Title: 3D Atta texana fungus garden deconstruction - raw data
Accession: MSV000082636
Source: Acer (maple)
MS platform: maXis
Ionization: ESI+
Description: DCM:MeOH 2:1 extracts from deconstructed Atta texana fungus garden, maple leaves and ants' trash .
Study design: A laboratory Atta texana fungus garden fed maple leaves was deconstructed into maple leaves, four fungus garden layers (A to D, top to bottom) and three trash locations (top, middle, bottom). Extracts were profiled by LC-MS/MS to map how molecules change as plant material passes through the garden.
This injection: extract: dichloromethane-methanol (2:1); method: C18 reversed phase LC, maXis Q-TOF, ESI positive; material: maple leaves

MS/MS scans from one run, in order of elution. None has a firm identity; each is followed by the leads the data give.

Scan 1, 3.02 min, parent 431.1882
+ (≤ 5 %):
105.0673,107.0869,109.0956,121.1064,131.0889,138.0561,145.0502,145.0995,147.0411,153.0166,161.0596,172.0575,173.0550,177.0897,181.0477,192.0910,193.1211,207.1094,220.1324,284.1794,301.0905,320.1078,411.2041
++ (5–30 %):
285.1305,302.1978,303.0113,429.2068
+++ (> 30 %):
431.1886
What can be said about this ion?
Tentative composition C20H31O10+. This scan alone may not settle the call.

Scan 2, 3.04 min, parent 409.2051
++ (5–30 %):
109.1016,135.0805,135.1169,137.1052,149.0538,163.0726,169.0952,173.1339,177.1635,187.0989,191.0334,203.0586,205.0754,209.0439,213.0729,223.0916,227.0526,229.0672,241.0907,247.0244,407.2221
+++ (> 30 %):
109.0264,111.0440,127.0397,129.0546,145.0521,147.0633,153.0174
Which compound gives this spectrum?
Fragments with one fitting formula: 135.1169 C10H15+, 135.0805 C9H11O+, 129.0546 C6H9O3+, 127.0397 C6H7O3+, 111.0440 C6H7O2+, 109.1016 C8H13+.

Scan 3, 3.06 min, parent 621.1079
+ (≤ 5 %):
289.9429,299.0773,331.9534,351.9586,413.9765,415.9726,457.9810,478.9883,541.0083
++ (5–30 %):
154.0215,393.9696,455.9864,475.9928,477.9893,558.0161
+++ (> 30 %):
153.0179 [C7H5O4+],540.0052
Annotation?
Tentatively O=C(OCC1OCC(OC(=O)c2cc(O)c(O)c(O)c2)C(O)C1O)c1cc(O)c(O)c(OC(=O)c2cc(O)c(O)c(O)c2)c1 or a related isomer (C27H24O17, [M+H]+). (p = 0.50)

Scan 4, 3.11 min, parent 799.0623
+ (≤ 5 %):
109.0292 [C6H5O2+],219.0295 [C11H7O5+],245.0079,247.0230,273.0043,275.0190 [C13H7O7+],291.0135,301.0002,320.0110,339.0234,445.0370
++ (5–30 %):
235.0231 [C11H7O6+],263.0180 [C12H7O7+],319.0076,338.0221,463.0527 [C20H15O13+]
+++ (> 30 %):
337.0186 [C14H9O10+],799.0619 [C34H23O23+ precursor]
What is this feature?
Likely formula C34H22O23 ([M+H]+, ion C34H23O23+). Likely class: Tannins. (p = 0.86)

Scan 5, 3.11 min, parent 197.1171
+ (≤ 5 %):
115.0534,116.0574,117.0703,119.0589,136.1176,137.0600
++ (5–30 %):
106.0745,108.0887,109.0662,109.1002 [C8H13+ (C3H4O3 lost)],118.0771,119.0844,123.0449 [C7H7O2+ (C4H10O lost)],128.0611,131.0481 [C9H7O+ (C2H10O2 lost)],131.0831,134.1046,135.1157,137.0981,146.0730,153.0931,161.0955 [C11H13O+ (2 H2O lost)],180.1114,197.1185 [C11H17O3+ precursor]
+++ (> 30 %):
105.0702 [C8H9+ (C3H8O3 lost)],107.0858 [C8H11+ (C3H6O3 lost)],133.1005 [C10H13+ (CH2O2 + H2O lost)],179.1059 [C11H15O2+ (H2O lost)]
What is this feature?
[M+H]+ of C11H16O3, probably Loliolide, CC1(C)CC(O)CC2(C)OC(=O)C=C12. (p = 0.85).
Ranked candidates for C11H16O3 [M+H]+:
- Loliolide, CC1(C)CC(O)CC2(C)OC(=O)C=C12 85%
- other 15%

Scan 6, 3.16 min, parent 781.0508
+ (≤ 5 %):
163.0403,219.0232,236.0269,276.0250,287.0541,302.0061,321.0100,329.0382
++ (5–30 %):
109.0276 [C6H5O2+],153.0182 [C7H5O4+],217.0156,235.0214,245.0130,247.0238 [C12H7O6+],263.0180 [C12H7O7+],273.0008,275.0175 [C13H7O7+],277.0346 [C13H9O7+],291.0126 [C13H7O8+],301.0000,303.0158,320.0119,338.0225,445.0414 [C20H13O12+],463.0546
+++ (> 30 %):
319.0076,337.0179 [C14H9O10+],781.0535 [C34H21O22+ precursor]
Best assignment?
Likely formula C34H20O22 ([M+H]+, ion C34H21O22+). (p = 0.79)

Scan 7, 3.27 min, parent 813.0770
+ (≤ 5 %):
249.0382,263.0186 [C12H7O7+],274.0078,277.0321,291.0149 [C13H7O8+],300.9980,305.0285,320.0085,321.0218,339.0271,445.0399,459.0531,477.0663 [C21H17O13+]
++ (5–30 %):
109.0288 [C6H5O2+],219.0266,235.0237 [C11H7O6+],245.0079,273.0020,275.0185 [C13H7O7+],289.0356 [C14H9O7+],333.0240 [C15H9O9+],338.0226,352.0393,463.0494 [C20H15O13+]
+++ (> 30 %):
319.0091,337.0185 [C14H9O10+],351.0342 [C15H11O10+],813.0779 [C35H25O23+ precursor]
Which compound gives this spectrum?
Tentative composition C35H25O23+. (p = 0.60)

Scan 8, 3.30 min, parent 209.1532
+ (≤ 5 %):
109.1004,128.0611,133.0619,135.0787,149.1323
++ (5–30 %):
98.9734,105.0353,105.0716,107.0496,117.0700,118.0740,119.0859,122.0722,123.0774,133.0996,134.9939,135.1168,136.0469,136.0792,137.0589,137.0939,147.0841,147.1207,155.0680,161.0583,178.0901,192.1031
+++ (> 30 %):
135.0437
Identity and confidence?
The ion is C13H21O2+. Some main peaks are unassigned, so the spectrum may be mixed.

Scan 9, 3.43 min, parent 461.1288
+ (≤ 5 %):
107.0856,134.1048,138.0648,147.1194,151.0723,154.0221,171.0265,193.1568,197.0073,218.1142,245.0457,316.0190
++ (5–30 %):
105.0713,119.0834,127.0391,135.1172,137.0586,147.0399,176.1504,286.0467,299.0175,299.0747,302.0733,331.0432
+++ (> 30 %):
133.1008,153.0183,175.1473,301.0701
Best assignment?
Fragments with one fitting formula: 135.1172 C10H15+, 133.1008 C10H13+, 127.0391 C6H7O3+.

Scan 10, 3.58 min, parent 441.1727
+ (≤ 5 %):
185.0418,193.1187,201.0372 [C6H10NaO6+],203.0513,221.1158,227.0511,260.1712,277.1760,356.1786
++ (5–30 %):
245.0643,259.1669 [C15H24NaO2+],262.1860,289.0522 [C9H14NaO9+],355.1735 [C16H28NaO7+ (C3H2O3 lost)],398.1872
+++ (> 30 %):
261.1822 [C15H26NaO2+],397.1827 [C18H30NaO8+ (CO2 lost)],439.2298,441.1732 [C19H30NaO10+ precursor]
What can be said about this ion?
Tentative composition C19H30NaO10+. (p = 0.69)

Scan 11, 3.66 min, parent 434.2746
++ (5–30 %):
121.1002 [C9H13+],125.0955 [C8H13O+],127.0381 [C6H7O3+],134.1050,143.1055,145.1009 [C11H13+],147.1158 [C11H15+],149.0591 [C9H9O2+],151.1115 [C10H15O+],153.0192,161.1339,167.0706 [C9H11O3+],168.1439,188.0721,201.1650,237.1796,259.1068,287.0520,288.0590,315.1326,339.0938
+++ (> 30 %):
105.0717,107.0842,133.1002 [C10H13+],149.1325 [C11H17+],159.1166 [C12H15+],167.1437 [C11H19O+],219.1732 [C15H23O+]
What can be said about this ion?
Likely formula C21H36O8 ([M+NH4]+, ion C21H40NO8+). Likely class: Prenol lipids. (p = 0.82).
Ranked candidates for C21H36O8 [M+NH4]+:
- CC1=CCC(O)C2(C)C(O)CC(C(C)C)C(OC3OC(CO)C(O)C(O)C3O)C12 14%
- C=C1CCC(O)C2C(C)CC(C(C)(C)O)C(OC3OC(CO)C(O)C(O)C3O)C12 5%
- C=C(C)C1CC2C(C)(CCC(O)C2(C)OC2OC(CO)C(O)C(O)C2O)CC1O 5%
- other 76%

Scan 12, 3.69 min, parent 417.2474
+ (≤ 5 %):
99.0808,106.0733,123.1163,168.1471,173.1332,237.1852
++ (5–30 %):
95.0859 [C7H11+],105.0701 [C8H9+],107.0857 [C8H11+],109.1012 [C8H13+],119.0852 [C9H11+],121.1016 [C9H13+],125.0955 [C8H13O+],127.0756 [C7H11O2+],131.0845 [C10H11+],134.1046,135.1165 [C10H15+],143.1072 [C8H15O2+],145.1006 [C11H13+],147.1167 [C11H15+],151.1113 [C10H15O+],159.1160 [C12H15+],161.1318 [C12H17+],201.1635 [C15H21+],219.1736 [C15H23O+]
+++ (> 30 %):
133.1006 [C10H13+],149.1316 [C11H17+],167.1427 [C11H19O+]
What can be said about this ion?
Likely formula C21H36O8 ([M+H]+, ion C21H37O8+). (p = 0.84)

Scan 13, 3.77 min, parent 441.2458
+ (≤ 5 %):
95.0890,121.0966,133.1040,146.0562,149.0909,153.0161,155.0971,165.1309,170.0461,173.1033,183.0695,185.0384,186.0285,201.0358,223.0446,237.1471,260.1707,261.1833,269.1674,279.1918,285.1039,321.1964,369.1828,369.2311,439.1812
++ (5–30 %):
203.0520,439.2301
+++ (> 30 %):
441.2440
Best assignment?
Tentative composition C21H38NaO8+.

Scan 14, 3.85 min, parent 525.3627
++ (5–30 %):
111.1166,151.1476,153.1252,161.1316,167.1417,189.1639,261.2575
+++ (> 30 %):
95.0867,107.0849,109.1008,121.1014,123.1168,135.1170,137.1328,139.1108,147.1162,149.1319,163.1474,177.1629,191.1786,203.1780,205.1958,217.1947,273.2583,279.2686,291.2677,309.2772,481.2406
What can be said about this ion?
Fragments with one fitting formula: 163.1474 C12H19+, 161.1316 C12H17+, 151.1476 C11H19+, 149.1319 C11H17+, 147.1162 C11H15+, 137.1328 C10H17+, 135.1170 C10H15+, 123.1168 C9H15+, 121.1014 C9H13+, 111.1166 C8H15+, 109.1008 C8H13+, 107.0849 C8H11+.

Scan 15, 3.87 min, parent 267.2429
+ (≤ 5 %):
95.0870,111.1155,115.0532,115.1316,119.0889,156.0561,157.1362,190.0613,191.0660,202.0572,217.0856,223.1900
++ (5–30 %):
95.0492 [C6H7O+],107.0870,110.1047,114.1269 [C7H16N+],131.1546 [C7H19N2+],137.0954 [C9H13O+],145.0632,173.0612,222.1818,267.2429 [C16H31N2O+ precursor]
+++ (> 30 %):
109.1011 [C8H13+]
Annotation?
Likely formula C16H30N2O ([M+H]+, ion C16H31N2O+). (p = 0.72)
